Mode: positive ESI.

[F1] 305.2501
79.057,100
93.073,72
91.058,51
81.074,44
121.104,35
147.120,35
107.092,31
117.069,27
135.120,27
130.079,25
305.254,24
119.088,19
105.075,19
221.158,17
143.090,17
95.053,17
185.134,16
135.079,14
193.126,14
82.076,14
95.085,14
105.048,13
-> Ion formula C20H33O2+; adduct and structure open. This scan alone may not settle the call. Much of the strong signal is not assigned to this ion. RT = 3.9 min

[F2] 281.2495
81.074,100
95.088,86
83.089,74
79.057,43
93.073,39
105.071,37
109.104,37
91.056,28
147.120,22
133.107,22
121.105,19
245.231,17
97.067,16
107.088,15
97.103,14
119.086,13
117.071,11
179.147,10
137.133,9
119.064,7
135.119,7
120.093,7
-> Fragment formulas: 137.133 C10H17+, 119.086 C9H11+, 105.071 C8H9+, 97.103 C7H13+. Tentative composition C18H33O2+. Much of the strong signal is not assigned to this ion. RT = 3.9 min

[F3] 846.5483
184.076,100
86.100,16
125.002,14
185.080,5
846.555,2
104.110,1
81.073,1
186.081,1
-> A weak lead: PC 36:4;O4, C44H80NO12P, [M+H]+. RT = 4.0 min

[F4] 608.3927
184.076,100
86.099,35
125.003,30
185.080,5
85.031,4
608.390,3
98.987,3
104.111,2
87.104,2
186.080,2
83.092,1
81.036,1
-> A weak lead: PC 22:1;O, C30H58NO9P, [M+H]+. RT = 4.0 min

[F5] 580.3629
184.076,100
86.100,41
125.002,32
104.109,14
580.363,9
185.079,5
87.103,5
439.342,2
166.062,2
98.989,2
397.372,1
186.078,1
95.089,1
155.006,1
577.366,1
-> Likely formula C28H54NO9P ([M+H]+, ion C28H55NO9P+). This scan alone may not settle the call. RT = 4.0 min

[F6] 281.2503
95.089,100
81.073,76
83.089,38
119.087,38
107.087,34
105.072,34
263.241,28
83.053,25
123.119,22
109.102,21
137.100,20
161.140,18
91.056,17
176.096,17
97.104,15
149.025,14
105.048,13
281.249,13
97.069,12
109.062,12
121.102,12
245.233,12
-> Mass differences fit H2O to 263.241. By mass alone: 121.102 C9H13+, 109.102 C8H13+. No formula scored well. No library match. RT = 4.0 min

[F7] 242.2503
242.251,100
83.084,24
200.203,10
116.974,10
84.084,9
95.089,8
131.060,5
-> Mass differences fit C3H6 to 200.203. No formula scored well. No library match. RT = 4.1 min

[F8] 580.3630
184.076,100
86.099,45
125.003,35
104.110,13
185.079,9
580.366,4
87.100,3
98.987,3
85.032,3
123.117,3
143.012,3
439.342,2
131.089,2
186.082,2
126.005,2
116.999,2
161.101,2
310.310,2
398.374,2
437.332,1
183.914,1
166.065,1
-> Likely formula C28H54NO9P ([M+H]+, ion C28H55NO9P+). This scan alone may not settle the call. RT = 4.1 min

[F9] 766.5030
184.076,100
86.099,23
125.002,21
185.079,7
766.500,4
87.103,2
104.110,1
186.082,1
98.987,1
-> A weak lead: PC 34:6;O, C42H72NO9P, [M+H]+. RT = 4.1 min

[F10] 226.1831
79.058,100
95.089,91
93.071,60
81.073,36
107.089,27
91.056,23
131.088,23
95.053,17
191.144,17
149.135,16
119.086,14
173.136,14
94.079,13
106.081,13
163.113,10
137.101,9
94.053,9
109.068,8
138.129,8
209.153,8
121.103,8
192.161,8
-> By mass alone: 138.129 C9H16N+, 93.071 C7H9+. No formula scored well. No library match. RT = 4.1 min

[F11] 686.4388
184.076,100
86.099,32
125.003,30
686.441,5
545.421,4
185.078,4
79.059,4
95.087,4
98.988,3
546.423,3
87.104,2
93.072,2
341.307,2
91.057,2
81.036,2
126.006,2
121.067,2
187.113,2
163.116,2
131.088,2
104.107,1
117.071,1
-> Tentative composition C36H65NO9P+. Likely class: Glycerophospholipids. RT = 4.1 min

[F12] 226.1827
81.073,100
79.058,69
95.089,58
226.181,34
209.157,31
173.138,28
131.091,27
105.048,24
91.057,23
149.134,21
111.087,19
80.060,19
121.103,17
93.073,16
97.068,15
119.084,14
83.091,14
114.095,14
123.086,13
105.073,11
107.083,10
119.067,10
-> Mass differences fit NH3 to 209.157. No formula scored well. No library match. RT = 4.1 min

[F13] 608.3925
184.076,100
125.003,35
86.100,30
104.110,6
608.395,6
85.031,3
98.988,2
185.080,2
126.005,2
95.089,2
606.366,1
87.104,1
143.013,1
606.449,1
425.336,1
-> A weak lead: PC 22:1;O, C30H58NO9P, [M+H]+. RT = 4.1 min

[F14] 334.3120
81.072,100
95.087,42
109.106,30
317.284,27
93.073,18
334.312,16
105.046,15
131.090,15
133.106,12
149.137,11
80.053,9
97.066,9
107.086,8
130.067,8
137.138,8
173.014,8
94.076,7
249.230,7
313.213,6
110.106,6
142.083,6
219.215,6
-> Main product ions: 317.284 C22H37O+, 97.066 C6H9O+. Tentative composition C22H40NO+. Much of the strong signal is not assigned to this ion. RT = 4.2 min

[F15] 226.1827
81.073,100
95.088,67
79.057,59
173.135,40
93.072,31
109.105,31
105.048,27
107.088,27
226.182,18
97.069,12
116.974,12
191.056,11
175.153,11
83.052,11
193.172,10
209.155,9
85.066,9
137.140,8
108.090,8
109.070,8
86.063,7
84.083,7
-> By mass alone: 85.066 C5H9O+. No formula scored well. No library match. RT = 4.2 min

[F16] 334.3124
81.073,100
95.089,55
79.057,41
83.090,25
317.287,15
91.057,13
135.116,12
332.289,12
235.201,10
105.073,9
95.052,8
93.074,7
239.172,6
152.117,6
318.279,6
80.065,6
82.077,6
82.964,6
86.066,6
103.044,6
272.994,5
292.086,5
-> Mass differences fit NH3 to 317.287. Ion formula C22H40NO+; adduct and structure open. This scan alone may not settle the call. Much of the strong signal is not assigned to this ion. RT = 4.2 min

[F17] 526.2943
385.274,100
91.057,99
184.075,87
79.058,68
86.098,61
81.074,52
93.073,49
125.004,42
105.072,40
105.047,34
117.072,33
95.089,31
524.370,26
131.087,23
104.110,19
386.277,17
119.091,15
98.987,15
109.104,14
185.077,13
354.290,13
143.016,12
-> Mass differences fit C2H8NO4P to 385.274. Ion formula C27H45NO7P+; adduct and structure open. This scan alone may not settle the call. Much of the strong signal is not assigned to this ion. RT = 4.2 min

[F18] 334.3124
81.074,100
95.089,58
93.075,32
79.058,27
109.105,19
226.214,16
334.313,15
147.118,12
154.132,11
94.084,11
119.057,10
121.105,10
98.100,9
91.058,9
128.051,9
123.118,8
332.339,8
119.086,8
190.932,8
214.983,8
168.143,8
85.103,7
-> Tentative composition C22H40NO+. This scan alone may not settle the call. Much of the strong signal is not assigned to this ion. RT = 4.2 min

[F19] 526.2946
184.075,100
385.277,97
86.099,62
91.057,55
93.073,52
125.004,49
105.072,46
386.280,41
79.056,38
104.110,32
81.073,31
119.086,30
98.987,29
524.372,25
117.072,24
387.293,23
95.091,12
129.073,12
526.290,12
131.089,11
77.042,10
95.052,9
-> Mass differences fit C2H8NO4P to 385.277. Ion formula C27H45NO7P+; adduct and structure open. This scan alone may not settle the call. RT = 4.2 min

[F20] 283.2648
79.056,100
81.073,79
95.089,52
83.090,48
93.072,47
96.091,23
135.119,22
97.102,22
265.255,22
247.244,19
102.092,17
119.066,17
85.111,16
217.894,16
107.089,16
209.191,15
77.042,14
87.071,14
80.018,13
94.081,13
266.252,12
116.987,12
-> Mass differences fit H2O to 265.255, 2 H2O to 247.244. Peaks explained: 265.255 C18H33O+, 97.102 C7H13+. Tentative composition C18H35O2+. Much of the strong signal is not assigned to this ion. RT = 4.3 min

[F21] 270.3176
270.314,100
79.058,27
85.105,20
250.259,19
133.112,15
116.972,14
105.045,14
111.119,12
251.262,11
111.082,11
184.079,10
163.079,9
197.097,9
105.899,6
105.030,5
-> Tentative composition C18H40N+. This scan alone may not settle the call. Much of the strong signal is not assigned to this ion. RT = 4.3 min

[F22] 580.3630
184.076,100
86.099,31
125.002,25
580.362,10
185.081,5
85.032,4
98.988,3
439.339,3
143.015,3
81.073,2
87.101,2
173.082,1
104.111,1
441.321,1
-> Likely formula C28H54NO9P ([M+H]+, ion C28H55NO9P+). RT = 4.3 min

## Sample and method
Sample origin: Mus musculus
Acquired on: maXis
Sample: material: heart tissue; health: uninfected control
Data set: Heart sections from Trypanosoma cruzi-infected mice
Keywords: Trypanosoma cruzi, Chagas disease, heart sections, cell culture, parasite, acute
